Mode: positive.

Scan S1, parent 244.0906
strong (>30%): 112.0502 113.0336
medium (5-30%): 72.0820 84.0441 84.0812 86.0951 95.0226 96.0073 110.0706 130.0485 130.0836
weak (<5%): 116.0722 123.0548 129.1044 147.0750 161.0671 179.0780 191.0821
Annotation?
Low-mass fragments fit 112.0502 C4H6N3O+, 110.0706 C5H8N3+, 96.0073 C4H2NO2+, 84.0441 C4H6NO+. No confident formula. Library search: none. Observed at 19 s.

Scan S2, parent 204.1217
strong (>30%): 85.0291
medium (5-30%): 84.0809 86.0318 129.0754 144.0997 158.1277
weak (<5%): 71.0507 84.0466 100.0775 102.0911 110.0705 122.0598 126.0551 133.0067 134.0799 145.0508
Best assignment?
Mass differences fit C2H4O2 to 144.0997. Low-mass fragments fit 84.0809 C5H10N+. No confident formula. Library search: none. Observed at 18 s.

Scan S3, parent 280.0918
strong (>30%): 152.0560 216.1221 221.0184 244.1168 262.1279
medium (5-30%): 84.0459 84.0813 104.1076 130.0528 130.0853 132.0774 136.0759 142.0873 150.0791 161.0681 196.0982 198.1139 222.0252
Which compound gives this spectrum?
Ion formula probably C8H20NNaO6P+. Observed at 15 s.

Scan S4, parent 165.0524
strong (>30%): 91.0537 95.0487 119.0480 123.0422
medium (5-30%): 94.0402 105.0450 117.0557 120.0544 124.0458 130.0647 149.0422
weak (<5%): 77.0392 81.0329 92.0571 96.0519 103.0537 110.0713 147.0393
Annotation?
Mass differences fit C2H2O to 123.0422. Low-mass fragments fit 105.0450 C6H5N2+, 94.0402 C4H4N3+, 91.0537 C7H7+. No confident formula. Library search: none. Observed at 20 s.

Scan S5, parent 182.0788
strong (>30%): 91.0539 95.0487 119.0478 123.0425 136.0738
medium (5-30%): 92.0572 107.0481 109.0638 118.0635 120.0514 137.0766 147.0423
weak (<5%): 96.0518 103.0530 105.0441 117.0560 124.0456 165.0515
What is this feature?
Mass differences fit CH2O2 to 136.0738. No confident formula. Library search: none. Observed at 20 s.

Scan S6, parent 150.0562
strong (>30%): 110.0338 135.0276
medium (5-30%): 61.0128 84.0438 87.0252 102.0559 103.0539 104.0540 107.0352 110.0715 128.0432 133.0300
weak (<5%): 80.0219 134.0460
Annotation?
Low-mass fragments fit 103.0539 C8H7+, 84.0438 C4H6NO+. No confident formula. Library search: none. Observed at 20 s.

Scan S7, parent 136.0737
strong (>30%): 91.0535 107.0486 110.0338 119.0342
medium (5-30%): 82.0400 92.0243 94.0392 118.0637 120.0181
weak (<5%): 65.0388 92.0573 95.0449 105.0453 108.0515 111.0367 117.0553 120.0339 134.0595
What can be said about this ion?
Low-mass fragments fit 94.0392 C4H4N3+, 92.0243 C4H2N3+, 91.0535 C7H7+, 82.0400 C3H4N3+. No confident formula. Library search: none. Observed at 20 s.

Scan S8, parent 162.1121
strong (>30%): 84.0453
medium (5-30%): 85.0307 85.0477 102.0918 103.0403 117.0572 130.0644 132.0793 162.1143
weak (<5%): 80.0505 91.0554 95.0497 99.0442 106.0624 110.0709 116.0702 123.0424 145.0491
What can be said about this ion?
Ion formula C7H16NO3+; adduct and structure open. A better scan would help confirm this. Observed at 16 s.
Peaks: 116.0702 C5H10NO2+ (C2H6O lost); 102.0918 C5H12NO+ (C2H4O2 lost); 99.0442 C5H7O2+ (C2H9NO lost); 95.0497 C6H7O+ (CH9NO2 lost); 84.0453 C4H6NO+ (C3H10O2 lost)

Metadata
Organism: Mus musculus
Mass spectrometer: impact
Study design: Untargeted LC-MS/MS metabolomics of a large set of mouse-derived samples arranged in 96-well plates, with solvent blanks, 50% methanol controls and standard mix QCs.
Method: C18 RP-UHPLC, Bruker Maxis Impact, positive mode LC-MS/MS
Keywords: GNPS, Metabolomics, mus musculus
